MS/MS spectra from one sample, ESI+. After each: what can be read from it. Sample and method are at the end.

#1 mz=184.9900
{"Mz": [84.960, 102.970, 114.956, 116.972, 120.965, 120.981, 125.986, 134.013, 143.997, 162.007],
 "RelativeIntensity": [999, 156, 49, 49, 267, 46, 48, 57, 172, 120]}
Reads as inorganic or metal-containing ion. RT 116 s.

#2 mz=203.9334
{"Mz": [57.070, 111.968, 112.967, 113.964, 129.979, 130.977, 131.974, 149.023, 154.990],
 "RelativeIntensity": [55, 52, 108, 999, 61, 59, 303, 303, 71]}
Reads as inorganic or metal-containing ion. RT 156 s.

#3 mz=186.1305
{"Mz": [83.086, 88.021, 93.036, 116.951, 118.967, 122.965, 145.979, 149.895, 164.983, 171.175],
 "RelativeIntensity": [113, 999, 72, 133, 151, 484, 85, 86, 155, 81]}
Formula: undetermined. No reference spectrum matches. RT 122 s.

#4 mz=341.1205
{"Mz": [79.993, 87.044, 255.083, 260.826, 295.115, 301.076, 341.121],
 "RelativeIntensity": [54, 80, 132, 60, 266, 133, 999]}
Precursor loses CH2O2 to 295.115. Formula: undetermined. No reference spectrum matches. RT 138 s.

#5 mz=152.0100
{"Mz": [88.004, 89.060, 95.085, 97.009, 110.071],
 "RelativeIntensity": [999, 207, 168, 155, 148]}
Formula: undetermined. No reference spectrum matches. RT 164 s.

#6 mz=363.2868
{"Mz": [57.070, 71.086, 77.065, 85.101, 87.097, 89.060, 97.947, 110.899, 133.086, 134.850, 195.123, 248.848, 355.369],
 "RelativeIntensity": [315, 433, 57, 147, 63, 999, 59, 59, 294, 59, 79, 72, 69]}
Tentative composition C21H40NaO3+. This ion alone may not settle the call. RT 162 s.
Peak assignments: m/z 85.101 C6H13+; m/z 71.086 C5H11+; m/z 57.070 C4H9+

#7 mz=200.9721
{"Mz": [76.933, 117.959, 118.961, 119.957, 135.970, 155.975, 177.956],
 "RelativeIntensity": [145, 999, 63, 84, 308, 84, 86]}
Reads as inorganic or metal-containing ion. RT 137 s.

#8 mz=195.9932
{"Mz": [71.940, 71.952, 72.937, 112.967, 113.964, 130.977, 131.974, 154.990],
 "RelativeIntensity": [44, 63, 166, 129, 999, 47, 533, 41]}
Reads as inorganic or metal-containing ion. RT 131 s.

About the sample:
Mass spectrometer: Q Exactive
Sample metadata: run type: blank
Dataset: ONR Primary - Rat - fecal
Repository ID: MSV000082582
